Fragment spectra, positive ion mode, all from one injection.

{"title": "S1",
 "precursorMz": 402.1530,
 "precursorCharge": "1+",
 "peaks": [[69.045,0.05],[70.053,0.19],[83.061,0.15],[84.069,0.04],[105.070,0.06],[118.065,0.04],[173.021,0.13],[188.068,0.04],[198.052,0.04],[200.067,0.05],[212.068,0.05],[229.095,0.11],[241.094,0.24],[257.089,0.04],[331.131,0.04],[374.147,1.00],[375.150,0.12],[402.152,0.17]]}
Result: By mass alone: 105.070 C8H9+, 83.061 C4H7N2+, 69.045 C3H5N2+. No confident formula. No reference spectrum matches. It comes off at 7.3 min.

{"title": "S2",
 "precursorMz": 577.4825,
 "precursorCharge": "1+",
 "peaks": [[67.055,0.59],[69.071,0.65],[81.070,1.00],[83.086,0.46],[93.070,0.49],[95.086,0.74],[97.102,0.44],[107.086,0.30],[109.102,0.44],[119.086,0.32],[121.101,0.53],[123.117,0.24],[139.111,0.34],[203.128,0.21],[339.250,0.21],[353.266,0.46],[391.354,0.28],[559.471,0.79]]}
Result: A weak lead: FA 36:3;O4, C36H66O6, [M+H-H2O]+. It comes off at 7.4 min.
Assigned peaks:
m/z 67.055 C5H7+
m/z 69.071 C5H9+
m/z 81.070 C6H9+
m/z 83.086 C6H11+
m/z 93.070 C7H9+
m/z 95.086 C7H11+
m/z 97.102 C7H13+
m/z 107.086 C8H11+
m/z 109.102 C8H13+
m/z 119.086 C9H11+
m/z 121.101 C9H13+
m/z 123.117 C9H15+
m/z 139.111 C9H15O+
m/z 203.128 C10H19O4+

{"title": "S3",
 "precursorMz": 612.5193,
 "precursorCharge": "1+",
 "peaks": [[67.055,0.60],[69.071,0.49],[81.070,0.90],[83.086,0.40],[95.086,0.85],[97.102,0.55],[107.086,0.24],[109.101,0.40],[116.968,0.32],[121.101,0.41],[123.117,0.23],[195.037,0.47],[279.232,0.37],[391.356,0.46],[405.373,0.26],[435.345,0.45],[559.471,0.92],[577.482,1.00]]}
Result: Ion formula probably C36H70NO6+. It comes off at 7.4 min.
Assigned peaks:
m/z 67.055 C5H7+
m/z 69.071 C5H9+
m/z 81.070 C6H9+
m/z 83.086 C6H11+
m/z 95.086 C7H11+
m/z 97.102 C7H13+
m/z 107.086 C8H11+
m/z 109.101 C8H13+
m/z 121.101 C9H13+
m/z 123.117 C9H15+
m/z 279.232 C18H31O2+
m/z 405.373 C27H49O2+

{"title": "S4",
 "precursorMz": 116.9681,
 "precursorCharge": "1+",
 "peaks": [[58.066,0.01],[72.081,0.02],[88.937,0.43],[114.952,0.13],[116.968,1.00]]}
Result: Reads as inorganic or metal-containing ion. It comes off at 7.4 min.

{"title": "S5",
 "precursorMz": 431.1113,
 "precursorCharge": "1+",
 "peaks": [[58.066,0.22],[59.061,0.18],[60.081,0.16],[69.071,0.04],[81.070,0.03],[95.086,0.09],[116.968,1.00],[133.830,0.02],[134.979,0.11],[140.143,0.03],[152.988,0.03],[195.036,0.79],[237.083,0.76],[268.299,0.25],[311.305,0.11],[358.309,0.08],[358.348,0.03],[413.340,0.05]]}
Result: By mass alone: 95.086 C7H11+, 60.081 C3H10N+, 59.061 C2H7N2+. No confident formula. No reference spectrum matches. It comes off at 7.4 min.

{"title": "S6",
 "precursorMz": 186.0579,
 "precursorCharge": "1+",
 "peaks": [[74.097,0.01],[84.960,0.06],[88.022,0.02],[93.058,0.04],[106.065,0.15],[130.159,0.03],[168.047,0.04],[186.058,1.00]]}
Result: Ion formula probably C8H12NO2S+. It comes off at 7.5 min.
Assigned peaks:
m/z 88.022 C3H6NS+ (loss of C5H6O2)
m/z 93.058 C6H7N+•
m/z 106.065 C7H8N+ (loss of CH4O2S)
m/z 186.058 precursor

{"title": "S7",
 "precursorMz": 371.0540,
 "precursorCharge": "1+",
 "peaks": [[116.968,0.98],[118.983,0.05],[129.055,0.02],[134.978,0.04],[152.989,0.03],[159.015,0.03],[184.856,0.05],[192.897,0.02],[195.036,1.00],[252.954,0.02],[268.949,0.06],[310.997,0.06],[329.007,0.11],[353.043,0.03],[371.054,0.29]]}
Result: Reads as metal adduct ion. It comes off at 7.5 min.

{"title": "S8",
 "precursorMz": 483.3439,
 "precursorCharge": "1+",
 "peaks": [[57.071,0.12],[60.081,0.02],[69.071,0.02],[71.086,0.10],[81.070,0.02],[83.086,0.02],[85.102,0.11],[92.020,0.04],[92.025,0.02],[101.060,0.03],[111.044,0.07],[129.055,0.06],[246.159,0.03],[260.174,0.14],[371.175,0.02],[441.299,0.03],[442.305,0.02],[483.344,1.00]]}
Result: Composition C29H48NaO4+; not identified further. Another ion of the same compound would help confirm this. It comes off at 7.5 min.
Assigned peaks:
m/z 57.071 C4H9+
m/z 69.071 C5H9+
m/z 71.086 C5H11+
m/z 81.070 C6H9+
m/z 83.086 C6H11+
m/z 85.102 C6H13+
m/z 101.060 C5H9O2+
m/z 111.044 C6H7O2+
m/z 129.055 C6H9O3+
m/z 441.299 C26H42NaO4+ (loss of C3H6)
m/z 483.344 precursor

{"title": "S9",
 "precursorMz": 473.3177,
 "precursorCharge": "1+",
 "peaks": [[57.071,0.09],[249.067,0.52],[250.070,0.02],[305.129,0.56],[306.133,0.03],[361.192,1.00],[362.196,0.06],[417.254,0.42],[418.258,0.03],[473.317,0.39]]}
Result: C29H46O3P+; most likely C29H45O3P as [M+H]+. No structure assigned. It comes off at 7.4 min.

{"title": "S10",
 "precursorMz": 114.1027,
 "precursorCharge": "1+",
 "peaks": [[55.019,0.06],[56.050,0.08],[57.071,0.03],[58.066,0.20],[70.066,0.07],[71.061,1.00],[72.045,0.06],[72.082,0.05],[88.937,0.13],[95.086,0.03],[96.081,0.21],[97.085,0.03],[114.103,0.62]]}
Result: C5H12N3+; most likely C5H11N3 as [M+H]+. No structure assigned. It comes off at 7.4 min.
Assigned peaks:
m/z 56.050 C3H6N+ (loss of C2H6N2)
m/z 58.066 C3H8N+ (loss of C2H4N2)
m/z 70.066 C4H8N+ (loss of CH4N2)
m/z 71.061 C3H7N2+ (loss of C2H5N)
m/z 72.082 C4H10N+ (loss of CH2N2)
m/z 114.103 precursor

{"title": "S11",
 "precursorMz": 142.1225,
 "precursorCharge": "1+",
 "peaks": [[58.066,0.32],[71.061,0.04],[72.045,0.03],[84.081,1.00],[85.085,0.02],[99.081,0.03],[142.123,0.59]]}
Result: C8H16NO+; most likely C8H15NO as [M+H]+. No structure assigned. It comes off at 7.4 min.
Assigned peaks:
m/z 58.066 C3H8N+ (loss of C5H8O)
m/z 84.081 C5H10N+ (loss of C3H6O)
m/z 142.123 precursor

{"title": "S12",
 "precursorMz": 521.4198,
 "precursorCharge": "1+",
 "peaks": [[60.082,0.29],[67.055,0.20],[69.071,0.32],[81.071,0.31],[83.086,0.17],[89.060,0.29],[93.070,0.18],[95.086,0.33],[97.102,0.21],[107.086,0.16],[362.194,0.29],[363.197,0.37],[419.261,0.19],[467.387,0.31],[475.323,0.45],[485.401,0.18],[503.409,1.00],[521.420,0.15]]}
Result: Losses from the precursor: 2 H2O to 485.401. By mass alone: 107.086 C8H11+, 97.102 C7H13+, 95.086 C7H11+, 93.070 C7H9+, 89.060 C4H9O2+, 83.086 C6H11+, 81.071 C6H9+. No confident formula. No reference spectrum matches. It comes off at 7.4 min.

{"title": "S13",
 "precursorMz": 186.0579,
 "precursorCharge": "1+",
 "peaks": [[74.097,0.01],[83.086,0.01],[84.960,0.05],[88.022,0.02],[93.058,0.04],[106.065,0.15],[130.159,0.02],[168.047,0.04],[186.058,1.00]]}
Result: Ion formula probably C8H12NO2S+. It comes off at 7.3 min.
Assigned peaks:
m/z 83.086 C6H11+ (loss of C2HNO2S)
m/z 88.022 C3H6NS+ (loss of C5H6O2)
m/z 93.058 C6H7N+•
m/z 106.065 C7H8N+ (loss of CH4O2S)
m/z 168.047 C8H10NOS+ (loss of H2O)
m/z 186.058 precursor

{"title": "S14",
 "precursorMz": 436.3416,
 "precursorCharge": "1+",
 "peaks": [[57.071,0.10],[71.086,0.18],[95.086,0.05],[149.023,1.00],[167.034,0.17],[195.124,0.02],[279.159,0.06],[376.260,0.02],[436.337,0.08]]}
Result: C26H46NO4+; most likely C26H42O4 as [M+NH4]+. No structure assigned. Class: Benzene and substituted derivatives. It comes off at 7.4 min.
Candidates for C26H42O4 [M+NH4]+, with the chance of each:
Dinonyl phthalate, CCCCCCCCCOC(=O)c1ccccc1C(=O)OCCCCCCCCC (0.11)
Octyl decyl phthalate, CCCCCCCCCCOC(=O)c1ccccc1C(=O)OCCCCCCCC (0.05)
1-O-heptyl 2-O-undecyl benzene-1,2-dicarboxylate, CCCCCCCCCCCOC(=O)c1ccccc1C(=O)OCCCCCCC (0.04)
bis(2-ethylheptyl) benzene-1,2-dicarboxylate, CCCCCC(CC)COC(=O)c1ccccc1C(=O)OCC(CC)CCCCC (0.03)
something else (0.77)
Assigned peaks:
m/z 57.071 C4H9+
m/z 71.086 C5H11+
m/z 95.086 C7H11+
m/z 149.023 C8H5O3+
m/z 167.034 C8H7O4+
m/z 279.159 C16H23O4+ (loss of C10H23N)

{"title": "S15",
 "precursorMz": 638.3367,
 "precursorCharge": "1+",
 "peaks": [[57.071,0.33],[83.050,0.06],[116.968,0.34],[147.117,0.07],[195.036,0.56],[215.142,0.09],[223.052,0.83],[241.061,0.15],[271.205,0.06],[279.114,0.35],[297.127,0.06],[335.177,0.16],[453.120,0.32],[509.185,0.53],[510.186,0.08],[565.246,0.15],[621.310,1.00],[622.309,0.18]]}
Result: Tentatively CC(C)(C)c1ccc(OP2OCC3(CO2)COP(=O)(Oc2ccc(C(C)(C)C)cc2C(C)(C)C)OC3)c(C(C)(C)C)c1 (C33H50O7P2, [M+NH4]+). It comes off at 7.3 min.
Candidates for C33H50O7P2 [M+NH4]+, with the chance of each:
CC(C)(C)c1ccc(OP2OCC3(CO2)COP(=O)(Oc2ccc(C(C)(C)C)cc2C(C)(C)C)OC3)c(C(C)(C)C)c1 (0.53)
something else (0.47)
Assigned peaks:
m/z 57.071 C4H9+
m/z 83.050 C5H7O+
m/z 147.117 C11H15+
m/z 223.052 C11H12O3P+
m/z 297.127 C15H22O4P+
m/z 335.177 C19H28O3P+
m/z 509.185 C25H35O7P2+ (loss of C8H19N)
m/z 621.310 C33H51O7P2+ (loss of NH3)
m/z 622.309 C32H50NO7P2+ (loss of CH4)

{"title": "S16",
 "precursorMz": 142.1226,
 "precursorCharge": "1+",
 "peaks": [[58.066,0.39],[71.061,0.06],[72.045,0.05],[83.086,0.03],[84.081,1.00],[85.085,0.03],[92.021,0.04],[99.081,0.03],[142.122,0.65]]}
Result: C8H16NO+; most likely C8H15NO as [M+H]+. No structure assigned. It comes off at 7.5 min.
Assigned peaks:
m/z 58.066 C3H8N+ (loss of C5H8O)
m/z 72.045 C3H6NO+ (loss of C5H10)
m/z 84.081 C5H10N+ (loss of C3H6O)
m/z 142.122 precursor

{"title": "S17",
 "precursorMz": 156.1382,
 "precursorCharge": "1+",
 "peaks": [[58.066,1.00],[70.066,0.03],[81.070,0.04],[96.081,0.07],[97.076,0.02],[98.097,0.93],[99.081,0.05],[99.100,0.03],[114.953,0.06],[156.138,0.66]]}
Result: Tentatively Triacetonamine, CC1(C)CC(=O)CC(C)(C)N1 (C9H17NO, [M+H]+). It comes off at 7.5 min.
Candidates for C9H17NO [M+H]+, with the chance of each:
Triacetonamine, CC1(C)CC(=O)CC(C)(C)N1 (0.66)
something else (0.34)
Assigned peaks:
m/z 58.066 C3H8N+ (loss of C6H10O)
m/z 96.081 C6H10N+ (loss of C3H8O)
m/z 98.097 C6H12N+ (loss of C3H6O)
m/z 99.081 C6H11O+ (loss of C3H7N)
m/z 156.138 precursor

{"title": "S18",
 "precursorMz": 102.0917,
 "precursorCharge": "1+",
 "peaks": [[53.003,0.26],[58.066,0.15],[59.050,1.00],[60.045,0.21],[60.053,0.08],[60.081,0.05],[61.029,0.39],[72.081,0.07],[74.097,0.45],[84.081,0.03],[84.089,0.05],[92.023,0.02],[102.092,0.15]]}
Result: Ion formula probably C5H12NO+. Possibly formed in the source. It comes off at 7.4 min.
Assigned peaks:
m/z 58.066 C3H8N+ (loss of C2H4O)
m/z 59.050 C3H7O+ (loss of C2H5N)
m/z 60.045 C2H6NO+ (loss of C3H6)
m/z 60.081 C3H10N+ (loss of C2H2O)
m/z 72.081 C4H10N+ (loss of CH2O)
m/z 74.097 C4H12N+ (loss of CO)
m/z 102.092 precursor

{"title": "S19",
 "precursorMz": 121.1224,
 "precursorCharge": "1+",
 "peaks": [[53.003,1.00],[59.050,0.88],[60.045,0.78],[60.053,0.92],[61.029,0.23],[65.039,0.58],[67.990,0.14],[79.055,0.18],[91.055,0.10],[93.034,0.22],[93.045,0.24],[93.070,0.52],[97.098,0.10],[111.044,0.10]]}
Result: No confident formula. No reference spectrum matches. It comes off at 7.4 min.

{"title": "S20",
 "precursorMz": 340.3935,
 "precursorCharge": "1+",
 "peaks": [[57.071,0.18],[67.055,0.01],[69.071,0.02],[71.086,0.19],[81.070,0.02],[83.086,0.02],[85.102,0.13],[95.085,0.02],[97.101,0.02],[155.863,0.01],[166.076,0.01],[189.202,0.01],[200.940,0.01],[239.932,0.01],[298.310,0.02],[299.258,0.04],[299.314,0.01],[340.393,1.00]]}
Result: By mass alone: 97.101 C7H13+, 95.085 C7H11+, 85.102 C6H13+, 83.086 C6H11+, 81.070 C6H9+, 71.086 C5H11+, 69.071 C5H9+, 67.055 C5H7+. No confident formula. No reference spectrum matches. It comes off at 7.4 min.

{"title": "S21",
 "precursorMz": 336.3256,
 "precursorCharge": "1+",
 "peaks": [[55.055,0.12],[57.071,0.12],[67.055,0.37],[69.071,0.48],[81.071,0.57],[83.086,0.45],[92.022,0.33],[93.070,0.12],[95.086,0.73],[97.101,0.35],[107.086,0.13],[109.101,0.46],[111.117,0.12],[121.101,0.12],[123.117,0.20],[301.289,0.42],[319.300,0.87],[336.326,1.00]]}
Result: A weak lead: FA 22:2 amide, C22H41NO, [M+H]+. It comes off at 7.5 min.
Assigned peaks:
m/z 55.055 C4H7+
m/z 57.071 C4H9+
m/z 67.055 C5H7+
m/z 69.071 C5H9+
m/z 81.071 C6H9+
m/z 83.086 C6H11+
m/z 93.070 C7H9+
m/z 95.086 C7H11+
m/z 97.101 C7H13+
m/z 107.086 C8H11+
m/z 109.101 C8H13+
m/z 111.117 C8H15+
m/z 121.101 C9H13+
m/z 123.117 C9H15+
m/z 301.289 C22H37+ (loss of H2O + NH3)
m/z 319.300 C22H39O+ (loss of NH3)
m/z 336.326 precursor

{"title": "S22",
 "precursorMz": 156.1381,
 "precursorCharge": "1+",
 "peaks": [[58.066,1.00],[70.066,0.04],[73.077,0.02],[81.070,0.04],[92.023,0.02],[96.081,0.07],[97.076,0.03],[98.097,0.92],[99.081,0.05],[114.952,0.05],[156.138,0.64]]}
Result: Tentatively Triacetonamine, CC1(C)CC(=O)CC(C)(C)N1 (C9H17NO, [M+H]+). It comes off at 7.4 min.
Candidates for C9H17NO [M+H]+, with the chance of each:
Triacetonamine, CC1(C)CC(=O)CC(C)(C)N1 (0.66)
something else (0.34)
Assigned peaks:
m/z 58.066 C3H8N+ (loss of C6H10O)
m/z 70.066 C4H8N+ (loss of C5H10O)
m/z 81.070 C6H9+ (loss of C3H9NO)
m/z 96.081 C6H10N+ (loss of C3H8O)
m/z 98.097 C6H12N+ (loss of C3H6O)
m/z 99.081 C6H11O+ (loss of C3H7N)
m/z 156.138 precursor

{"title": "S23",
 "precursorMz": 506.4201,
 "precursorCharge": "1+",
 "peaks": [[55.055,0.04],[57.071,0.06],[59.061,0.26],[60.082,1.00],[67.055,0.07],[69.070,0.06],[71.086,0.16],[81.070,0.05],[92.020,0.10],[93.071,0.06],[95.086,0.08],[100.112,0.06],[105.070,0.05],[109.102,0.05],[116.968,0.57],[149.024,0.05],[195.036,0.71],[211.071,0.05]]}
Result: Ion formula probably C31H56NO4+. This spectrum alone may not be enough to confirm it. It comes off at 7.4 min.

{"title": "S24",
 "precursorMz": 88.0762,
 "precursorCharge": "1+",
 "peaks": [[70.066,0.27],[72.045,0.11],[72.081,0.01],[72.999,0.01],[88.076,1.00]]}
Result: C4H10NO+; most likely C4H9NO as [M+H]+. No structure assigned. It comes off at 7.3 min.
Assigned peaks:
m/z 70.066 C4H8N+ (loss of H2O)
m/z 72.045 C3H6NO+ (loss of CH4)
m/z 88.076 precursor

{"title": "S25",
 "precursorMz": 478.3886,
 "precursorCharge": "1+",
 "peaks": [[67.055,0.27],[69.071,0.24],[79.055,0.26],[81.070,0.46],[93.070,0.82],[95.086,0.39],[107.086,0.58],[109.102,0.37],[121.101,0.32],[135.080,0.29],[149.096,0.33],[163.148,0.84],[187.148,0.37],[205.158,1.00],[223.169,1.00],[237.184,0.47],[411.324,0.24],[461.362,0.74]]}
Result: Ion formula probably C29H52NO4+. It comes off at 7.4 min.
Assigned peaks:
m/z 67.055 C5H7+
m/z 69.071 C5H9+
m/z 79.055 C6H7+
m/z 81.070 C6H9+
m/z 93.070 C7H9+
m/z 95.086 C7H11+
m/z 107.086 C8H11+
m/z 109.102 C8H13+
m/z 121.101 C9H13+
m/z 135.080 C9H11O+
m/z 149.096 C10H13O+
m/z 163.148 C12H19+
m/z 187.148 C14H19+
m/z 205.158 C14H21O+

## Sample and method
Source: Homo sapiens
MS platform: Q-Exactive MS
Study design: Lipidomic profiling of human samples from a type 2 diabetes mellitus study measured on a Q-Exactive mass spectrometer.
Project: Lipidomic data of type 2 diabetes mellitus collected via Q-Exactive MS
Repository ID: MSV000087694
